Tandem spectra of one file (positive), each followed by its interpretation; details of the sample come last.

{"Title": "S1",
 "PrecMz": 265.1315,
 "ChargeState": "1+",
 "peakList": [[248.1054, 100, "C12H19KNO2+ loss of NH3"], [247.1446, 17], [247.1191, 6], [230.0945, 94, "C12H17KNO+ loss of H2O + NH3"], [220.1107, 6, "C11H19KNO+ loss of CH3NO"], [202.0995, 15, "C11H17KN+ loss of CH5NO2"], [194.1177, 13, "C11H16NO2+ loss of CH6KN"], [159.0806, 4], [142.0864, 6, "C7H12NO2+"], [140.0709, 10, "C7H10NO2+"], [138.0677, 5, "C6H13KN+"], [128.0706, 33, "C6H10NO2+"], [126.0917, 6, "C7H12NO+"], [124.0758, 7, "C7H10NO+"], [120.0575, 16, "C8H8O+•"], [112.0757, 6, "C6H10NO+"], [111.0440, 16, "C6H7O2+"], [100.0757, 10, "C5H10NO+"]]}
Assignment: Best ion formula, uncertain: C12H22KN2O2+. This ion alone may not settle the call. RT = 3.2 min

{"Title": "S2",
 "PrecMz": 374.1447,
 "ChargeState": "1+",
 "peakList": [[357.2017, 21], [357.1163, 18], [339.1918, 43], [339.1450, 19], [339.1077, 48, "C16H19O8+ loss of H2O + NH3"], [321.1810, 56], [321.1341, 21], [321.0969, 30, "C16H17O7+ loss of 2 H2O + NH3"], [311.1130, 18, "C15H19O7+ loss of CH5NO2"], [293.1020, 27, "C15H17O6+ loss of CH7NO3"], [275.0915, 19, "C15H15O5+ loss of CH9NO4"], [247.1654, 16], [247.0968, 13, "C14H15O4+"], [212.1281, 18, "C11H18NO3+"], [210.1487, 12, "C12H20NO2+"], [194.1176, 100, "C11H16NO2+"], [112.0393, 53], [100.1121, 22]]}
Assignment: Best ion formula, uncertain: C16H24NO9+. RT = 3.2 min

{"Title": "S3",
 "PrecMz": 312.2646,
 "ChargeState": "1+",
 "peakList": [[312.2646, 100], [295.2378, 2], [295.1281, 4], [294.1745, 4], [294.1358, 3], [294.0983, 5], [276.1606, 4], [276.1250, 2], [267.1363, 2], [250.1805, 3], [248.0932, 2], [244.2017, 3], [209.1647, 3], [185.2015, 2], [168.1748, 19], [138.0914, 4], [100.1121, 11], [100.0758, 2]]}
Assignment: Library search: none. Ranked ion formulas (unconfirmed): C17H34N3O2+ (50% of fragment height). The first would be C17H33N3O2 as [M+H]+. Under C17H34N3O2+: peaks explained: 295.2378 C17H31N2O2+, 244.2017 C12H26N3O2+, 209.1647 C12H21N2O+, 185.2015 C11H25N2+, 168.1748 C11H22N+, 138.0914 C8H12NO+, 100.1121 C6H14N+, 100.0758 C5H10NO+. Precursor loses NH3 to 295.2378, C5H8 to 244.2017. RT = 3.2 min

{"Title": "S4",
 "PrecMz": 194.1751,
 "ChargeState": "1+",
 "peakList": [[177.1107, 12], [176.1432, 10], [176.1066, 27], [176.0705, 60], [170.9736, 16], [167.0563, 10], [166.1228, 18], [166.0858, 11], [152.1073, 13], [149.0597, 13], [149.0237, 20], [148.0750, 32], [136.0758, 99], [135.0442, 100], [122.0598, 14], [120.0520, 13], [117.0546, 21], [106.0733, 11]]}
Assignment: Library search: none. No formula scored well. RT = 3.3 min

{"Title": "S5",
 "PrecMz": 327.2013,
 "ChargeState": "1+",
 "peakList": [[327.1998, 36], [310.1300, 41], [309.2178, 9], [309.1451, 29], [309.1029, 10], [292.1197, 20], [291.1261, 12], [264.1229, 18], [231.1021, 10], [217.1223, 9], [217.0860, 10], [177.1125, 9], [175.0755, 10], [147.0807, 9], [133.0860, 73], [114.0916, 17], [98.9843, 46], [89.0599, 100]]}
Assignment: [M+H]+ of C14H30O8; best candidate, uncertain: heptaethylene glycol, OCCOCCOCCOCCOCCOCCOCCO. RT = 3.4 min

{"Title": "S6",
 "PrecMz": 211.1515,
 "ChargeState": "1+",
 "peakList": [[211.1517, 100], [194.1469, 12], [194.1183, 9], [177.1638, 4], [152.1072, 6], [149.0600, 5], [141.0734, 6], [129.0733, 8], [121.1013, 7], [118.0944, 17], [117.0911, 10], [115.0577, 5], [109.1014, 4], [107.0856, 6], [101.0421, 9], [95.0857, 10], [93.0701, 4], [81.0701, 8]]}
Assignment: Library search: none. No formula scored well. Precursor loses H2S to 177.1638. Small ions: 121.1013 C9H13+, 109.1014 C8H13+, 107.0856 C8H11+, 95.0857 C7H11+, 93.0701 C7H9+, 81.0701 C6H9+. RT = 3.4 min

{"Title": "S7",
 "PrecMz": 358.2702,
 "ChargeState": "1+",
 "peakList": [[358.2703, 100, "C18H36N3O4+ precursor"], [341.2436, 7, "C18H33N2O4+ loss of NH3"], [341.1225, 4], [340.2593, 7, "C18H34N3O3+ loss of H2O"], [323.1129, 7], [322.2496, 4, "C18H32N3O2+ loss of 2 H2O"], [305.1021, 3], [277.1073, 2], [245.1862, 12, "C12H25N2O3+"], [228.1597, 12, "C12H22NO3+"], [227.1756, 7, "C12H23N2O2+"], [213.1964, 3, "C12H25N2O+"], [209.1650, 8, "C12H21N2O+"], [196.1699, 3, "C12H22NO+"], [132.1017, 2, "C6H14NO2+"], [114.0914, 29, "C6H12NO+"], [100.1121, 17, "C6H14N+"], [96.0808, 3, "C6H10N+"]]}
Assignment: [M+H]+ of C18H35N3O4; best candidate, uncertain: 6-[6-(6-aminohexanoylamino)hexanoylamino]hexanoic acid, NCCCCCC(=O)NCCCCCC(=O)NCCCCCC(=O)O. RT = 3.4 min.
Candidates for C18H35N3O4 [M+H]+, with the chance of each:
- 6-[6-(6-aminohexanoylamino)hexanoylamino]hexanoic acid, NCCCCCC(=O)NCCCCCC(=O)NCCCCCC(=O)O, p=61%
- something else, p=39%

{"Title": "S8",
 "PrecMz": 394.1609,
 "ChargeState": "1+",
 "peakList": [[377.1285, 12], [376.1390, 13], [256.1295, 42, "C11H18N3O4+"], [238.1190, 18, "C11H16N3O3+"], [197.0924, 77, "C9H13N2O3+"], [196.1084, 33, "C9H14N3O2+"], [179.0815, 7, "C9H11N2O2+"], [178.0976, 10, "C9H12N3O+"], [167.0817, 78, "C8H11N2O2+"], [155.0816, 100, "C7H11N2O2+"], [138.0550, 45, "C7H8NO2+"], [137.0709, 43, "C7H9N2O+"], [125.0710, 46, "C6H9N2O+"], [114.0549, 6, "C5H8NO2+"], [113.0709, 23, "C5H9N2O+"], [109.0760, 7, "C6H9N2+"], [96.0445, 62, "C5H6NO+"], [95.0605, 9, "C5H7N2+"]]}
Assignment: Best ion formula, uncertain: C18H24N3O7+. RT = 3.4 min

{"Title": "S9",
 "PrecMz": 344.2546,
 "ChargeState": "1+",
 "peakList": [[344.2555, 16, "C17H34N3O4+ precursor"], [327.1920, 47], [326.2081, 32], [309.1811, 40], [244.2023, 10, "C12H26N3O2+"], [217.1550, 11, "C10H21N2O3+"], [214.1441, 10, "C11H20NO3+"], [210.1490, 32, "C12H20NO2+"], [200.1282, 21, "C10H18NO3+"], [199.1441, 14, "C10H19N2O2+"], [182.1177, 100, "C10H16NO2+"], [128.0707, 13, "C6H10NO2+"], [114.0914, 29, "C6H12NO+"], [111.0441, 8, "C6H7O2+"], [100.1121, 15, "C6H14N+"], [100.0394, 43, "C4H6NO2+"], [89.0598, 9], [83.0857, 14, "C6H11+"]]}
Assignment: Ion C17H34N3O4+, likely [M+H]+ of C17H33N3O4; structure open. Likely class: Fatty Acyls. This scan alone may not settle the call. RT = 3.4 min

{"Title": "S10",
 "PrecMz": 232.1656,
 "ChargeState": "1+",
 "peakList": [[232.1696, 16], [200.1395, 100, "C9H18N3O2+ loss of CH4O"], [159.1019, 3], [158.1178, 75, "C8H16NO2+ loss of C2H6N2O"], [141.0911, 4], [140.1071, 22, "C8H14NO+ loss of C2H8N2O2"], [123.0805, 6, "C8H11O+"], [97.1013, 4], [95.0856, 17, "C7H11+"]]}
Assignment: Ion C10H22N3O3+, likely [M+H]+ of C10H21N3O3; structure open. This scan alone may not settle the call. RT = 3.4 min

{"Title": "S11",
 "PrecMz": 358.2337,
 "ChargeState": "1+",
 "peakList": [[358.2323, 20, "C17H32N3O5+ precursor"], [341.1798, 30], [323.1123, 11], [241.1549, 15, "C12H21N2O3+"], [235.1172, 8], [227.1757, 13, "C12H23N2O2+"], [214.1440, 10, "C11H20NO3+"], [207.1230, 9, "C9H19O5+"], [177.1125, 11], [147.0654, 13, "C6H11O4+"], [133.0860, 51], [131.0704, 13, "C6H11O3+"], [114.0914, 82, "C6H12NO+"], [103.0391, 100, "C4H7O3+"], [100.1122, 11, "C6H14N+"], [100.0758, 45, "C5H10NO+"], [89.0599, 63], [87.0442, 28, "C4H7O2+"]]}
Assignment: Best ion formula, uncertain: C17H32N3O5+. RT = 3.4 min

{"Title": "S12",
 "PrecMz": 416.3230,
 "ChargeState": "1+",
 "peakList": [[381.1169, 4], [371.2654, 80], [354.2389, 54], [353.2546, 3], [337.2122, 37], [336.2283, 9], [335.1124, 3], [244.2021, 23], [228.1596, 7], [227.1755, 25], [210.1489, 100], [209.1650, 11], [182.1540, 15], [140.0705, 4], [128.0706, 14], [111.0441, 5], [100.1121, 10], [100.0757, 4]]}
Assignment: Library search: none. No formula scored well. Precursor loses C2H7N to 371.2654. Small ions: 128.0706 C6H10NO2+, 111.0441 C6H7O2+, 100.1121 C6H14N+. RT = 3.5 min

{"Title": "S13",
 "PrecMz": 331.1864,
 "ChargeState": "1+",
 "peakList": [[331.1871, 26, "C15H27N2O6+ precursor"], [313.1768, 9, "C15H25N2O5+ loss of H2O"], [242.1390, 16, "C12H20NO4+ loss of C3H7NO2"], [224.1284, 4], [214.1442, 4, "C11H20NO3+"], [206.1171, 3], [200.0919, 36, "C9H14NO4+"], [182.0813, 40, "C9H12NO3+"], [181.0977, 3], [164.0706, 4], [128.0707, 3], [114.0915, 100, "C6H12NO+"], [111.0441, 4, "C6H7O2+"], [110.0602, 7, "C6H8NO+"], [96.0808, 3]]}
Assignment: [M+H]+ of C15H26N2O6; a weak lead is O=C(O)CCCNC(=O)CCCCCC(=O)NCCCC(=O)O or something close to it. Likely class: Carboxylic acids and derivatives. RT = 3.5 min

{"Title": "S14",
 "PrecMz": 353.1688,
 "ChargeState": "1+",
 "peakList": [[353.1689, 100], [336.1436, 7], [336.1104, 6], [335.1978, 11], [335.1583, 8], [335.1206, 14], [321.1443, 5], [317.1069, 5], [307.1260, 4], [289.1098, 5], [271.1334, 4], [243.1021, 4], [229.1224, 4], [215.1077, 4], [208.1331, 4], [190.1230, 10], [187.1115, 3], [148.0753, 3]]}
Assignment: The ion is C15H26N2NaO6+. This ion alone may not settle the call. RT = 3.5 min

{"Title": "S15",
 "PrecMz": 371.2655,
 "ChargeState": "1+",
 "peakList": [[371.2657, 31, "C18H35N4O4+ precursor"], [354.2390, 40, "C18H32N3O4+ loss of NH3"], [337.2124, 34], [336.2282, 9, "C18H30N3O3+ loss of H2O + NH3"], [244.2022, 19, "C12H26N3O2+ (*NCCCCCCNC(=O)CCCCC(N)=O)"], [228.1597, 6, "C12H22NO3+"], [227.1756, 24, "C12H23N2O2+ (*CCCCCCNC(=O)CCCCC(N)=O)"], [210.1490, 100, "C12H20NO2+"], [209.1650, 10, "C12H21N2O+"], [182.1541, 20, "C11H20NO+"], [140.0706, 5, "C7H10NO2+"], [128.0707, 17, "C6H10NO2+ (*C(=O)CCCCC(N)=O)"], [111.0441, 8, "C6H7O2+"], [100.1121, 13, "C6H14N+"], [100.0757, 5, "C5H10NO+ (*CCCCC(N)=O)"]]}
Assignment: Likely N'-[6-[(6-amino-6-oxohexanoyl)amino]hexyl]hexanediamide, NC(=O)CCCCC(=O)NCCCCCCNC(=O)CCCCC(N)=O (C18H34N4O4, [M+H]+). RT = 3.6 min.
Candidates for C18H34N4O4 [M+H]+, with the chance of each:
- N'-[6-[(6-amino-6-oxohexanoyl)amino]hexyl]hexanediamide, NC(=O)CCCCC(=O)NCCCCCCNC(=O)CCCCC(N)=O, p=76%
- something else, p=24%

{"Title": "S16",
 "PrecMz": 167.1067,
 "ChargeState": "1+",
 "peakList": [[167.1067, 58, "C10H15O2+ precursor"], [149.0963, 34, "C10H13O+ loss of H2O"], [131.0856, 28, "C10H11+ loss of 2 H2O"], [125.0962, 34, "C8H13O+ loss of C2H2O"], [123.0805, 17, "C8H11O+ loss of C2H4O"], [121.1013, 30, "C9H13+ loss of CH2O2"], [120.9809, 9], [109.0649, 100, "C7H9O+ loss of C3H6O"], [107.0856, 70, "C8H11+ loss of C2H4O2"], [102.9704, 17], [97.1013, 14, "C7H13+ loss of C3H2O2"], [95.0856, 11, "C7H11+ loss of C3H4O2"], [93.0700, 18, "C7H9+ loss of C3H6O2"], [91.0543, 13, "C7H7+ loss of C3H8O2"], [85.0649, 41, "C5H9O+ loss of C5H6O"], [84.9599, 81], [81.0701, 28, "C6H9+ loss of C4H6O2"], [79.0545, 21, "C6H7+ loss of C4H8O2"]]}
Assignment: Ion C10H15O2+, likely [M+H]+ of C10H14O2; structure open. RT = 3.6 min

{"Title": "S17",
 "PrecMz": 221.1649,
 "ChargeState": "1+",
 "peakList": [[221.1649, 100, "C13H21N2O+ precursor"], [204.1384, 24, "C13H18NO+ loss of NH3"], [134.0598, 3], [105.0336, 91, "C7H5O+"], [100.1121, 21, "C6H14N+"], [95.0492, 3]]}
Assignment: [M+H]+ of C13H20N2O; best candidate, uncertain: N-(6-aminohexyl)benzamide, NCCCCCCNC(=O)c1ccccc1. Likely class: Benzene and substituted derivatives. RT = 3.6 min.
Candidates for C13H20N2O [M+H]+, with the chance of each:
- N-(6-aminohexyl)benzamide, NCCCCCCNC(=O)c1ccccc1, p=54%
- something else, p=46%

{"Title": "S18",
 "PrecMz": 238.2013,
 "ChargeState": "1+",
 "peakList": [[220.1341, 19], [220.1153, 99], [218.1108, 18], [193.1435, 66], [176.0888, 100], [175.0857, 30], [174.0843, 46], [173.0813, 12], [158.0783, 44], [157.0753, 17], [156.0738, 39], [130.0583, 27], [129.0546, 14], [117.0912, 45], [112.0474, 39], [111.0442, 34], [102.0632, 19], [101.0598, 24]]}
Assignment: Best ion formula, uncertain: C11H28NO4+. This scan alone may not settle the call. Much of the strong signal is not assigned to this ion. RT = 3.6 min

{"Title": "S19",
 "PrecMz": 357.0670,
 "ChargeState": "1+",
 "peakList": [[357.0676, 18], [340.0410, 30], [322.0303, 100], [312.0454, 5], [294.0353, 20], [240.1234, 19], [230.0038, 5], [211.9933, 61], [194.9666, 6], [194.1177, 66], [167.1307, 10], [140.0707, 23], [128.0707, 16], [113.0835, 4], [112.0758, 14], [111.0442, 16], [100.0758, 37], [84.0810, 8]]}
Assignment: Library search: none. Ranked ion formulas (unconfirmed): C14H18N2O5PS+ (100% of fragment height); C15H18ClN2O4S+ (100% of fragment height). The first would be C14H17N2O5PS as [M+H]+. Under C14H18N2O5PS+: fragment formulas: 340.0410 C14H15NO5PS+, 322.0303 C14H13NO4PS+, 312.0454 C13H15NO4PS+, 294.0353 C13H13NO3PS+, 230.0038 C8H9NO3PS+, 194.1177 C11H16NO2+, 140.0707 C7H10NO2+, 128.0707 C6H10NO2+, 112.0758 C6H10NO+, 111.0442 C6H7O2+, 100.0758 C5H10NO+, 84.0810 C5H10N+. Precursor loses NH3 to 340.0410, H2O + NH3 to 322.0303. RT = 3.6 min

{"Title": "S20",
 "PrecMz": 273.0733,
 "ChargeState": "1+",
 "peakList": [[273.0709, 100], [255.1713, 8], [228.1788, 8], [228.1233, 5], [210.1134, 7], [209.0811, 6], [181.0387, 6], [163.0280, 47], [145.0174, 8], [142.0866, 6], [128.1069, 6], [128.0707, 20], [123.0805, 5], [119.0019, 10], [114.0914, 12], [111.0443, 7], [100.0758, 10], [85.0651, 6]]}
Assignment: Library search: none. No formula scored well. Small ions: 142.0866 C7H12NO2+, 128.1069 C7H14NO+, 128.0707 C6H10NO2+, 123.0805 C8H11O+, 114.0914 C6H12NO+, 111.0443 C6H7O2+, 100.0758 C5H10NO+, 85.0651 C5H9O+. RT = 3.6 min

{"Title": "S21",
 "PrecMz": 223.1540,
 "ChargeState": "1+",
 "peakList": [[205.1410, 4], [205.0993, 6], [179.1272, 4], [178.1232, 4], [177.0911, 6], [177.0547, 4], [165.0911, 4], [163.1122, 7], [163.0755, 4], [149.0962, 4], [149.0235, 20], [135.0806, 4, "C9H11O+ loss of CH12O4"], [133.0860, 25, "C6H13O3+ loss of C4H10O2"], [119.0858, 4], [117.0911, 83, "C6H13O2+"], [110.0601, 4], [99.0438, 4, "C5H7O2+"], [89.0598, 100, "C4H9O2+"]]}
Assignment: [M+H]+ of C10H22O5; best candidate, uncertain: 3,6,9,12-Tetraoxatetradecan-1-ol, CCOCCOCCOCCOCCO. RT = 3.6 min.
Candidates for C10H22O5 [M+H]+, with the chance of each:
- 3,6,9,12-Tetraoxatetradecan-1-ol, CCOCCOCCOCCOCCO, p=57%
- something else, p=43%

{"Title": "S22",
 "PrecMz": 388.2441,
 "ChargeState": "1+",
 "peakList": [[371.2275, 33], [370.2333, 5, "C18H32N3O5+ loss of H2O"], [353.2073, 6, "C18H29N2O5+ loss of H2O + NH3"], [327.2014, 3], [283.1752, 4], [226.1439, 7, "C12H20NO3+"], [221.1385, 3], [177.1122, 21, "C8H17O4+"], [133.0860, 73, "C6H13O3+"], [89.0598, 100, "C4H9O2+"], [87.0442, 4, "C4H7O2+"]]}
Assignment: The ion is C18H34N3O6+. This scan alone may not settle the call. RT = 3.6 min

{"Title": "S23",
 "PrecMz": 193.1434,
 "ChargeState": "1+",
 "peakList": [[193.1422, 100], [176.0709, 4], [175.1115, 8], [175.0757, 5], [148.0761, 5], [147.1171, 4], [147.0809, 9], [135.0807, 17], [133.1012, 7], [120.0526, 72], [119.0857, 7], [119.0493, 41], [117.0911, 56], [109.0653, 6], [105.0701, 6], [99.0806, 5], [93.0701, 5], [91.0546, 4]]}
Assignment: The ion is C9H21O4+. This scan alone may not settle the call. RT = 3.7 min

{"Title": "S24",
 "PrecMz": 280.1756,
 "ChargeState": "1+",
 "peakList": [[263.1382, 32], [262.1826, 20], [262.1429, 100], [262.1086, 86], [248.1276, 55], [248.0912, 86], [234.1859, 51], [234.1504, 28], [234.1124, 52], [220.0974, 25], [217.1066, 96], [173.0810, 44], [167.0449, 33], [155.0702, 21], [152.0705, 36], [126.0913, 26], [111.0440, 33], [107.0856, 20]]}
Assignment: Best ion formula, uncertain: C12H26NO6+. RT = 3.7 min

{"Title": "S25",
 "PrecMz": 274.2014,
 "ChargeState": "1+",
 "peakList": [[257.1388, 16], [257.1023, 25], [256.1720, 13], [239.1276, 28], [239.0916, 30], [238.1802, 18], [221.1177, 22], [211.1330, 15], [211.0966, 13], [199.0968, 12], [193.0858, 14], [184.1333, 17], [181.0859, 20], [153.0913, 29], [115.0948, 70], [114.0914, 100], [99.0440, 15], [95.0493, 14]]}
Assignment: Best ion formula, uncertain: C14H28NO4+. RT = 3.7 min

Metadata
Source given for the study: environmental samples
Mass spectrometer: Q Exactive
Study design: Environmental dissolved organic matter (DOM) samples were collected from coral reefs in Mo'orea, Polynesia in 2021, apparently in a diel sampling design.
Setting: coral reef
Material: reef water dissolved organic matter
Project: Moorea2021 Diel PearlJam Recharge
MassIVE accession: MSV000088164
